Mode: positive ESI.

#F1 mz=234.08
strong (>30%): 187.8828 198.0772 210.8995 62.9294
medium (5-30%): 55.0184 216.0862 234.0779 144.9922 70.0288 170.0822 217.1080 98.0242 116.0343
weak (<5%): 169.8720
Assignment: Likely inorganic or metal-containing ion. A better scan would help confirm this. Estimated probability 0.78. RT = 11.2 min

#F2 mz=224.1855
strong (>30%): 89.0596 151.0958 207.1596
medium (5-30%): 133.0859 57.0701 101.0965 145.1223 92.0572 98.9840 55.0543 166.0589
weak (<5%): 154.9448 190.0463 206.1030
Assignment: Not annotated. RT = 11.2 min

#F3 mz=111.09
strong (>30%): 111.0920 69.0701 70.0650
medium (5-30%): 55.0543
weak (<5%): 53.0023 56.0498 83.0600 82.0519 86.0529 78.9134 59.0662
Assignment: Low-mass fragments fit 83.0600 C4H7N2+, 70.0650 C4H8N+, 69.0701 C5H9+, 56.0498 C3H6N+, 55.0543 C4H7+. RT = 11.2 min

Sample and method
Source: Homo sapiens
Acquired on: Q Exactive
Run details: clinical group: resistant hypertension patients; material: urine; smoking: NonSmoker; extract: chloroform/methanol/water (1:3:1); method: pHILIC, Q Exactive, positive mode MS/MS
Project: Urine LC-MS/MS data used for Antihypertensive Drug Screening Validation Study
Tags: urine, drug screening, metabolomics, antihypertensives, human, metabolism
Accession: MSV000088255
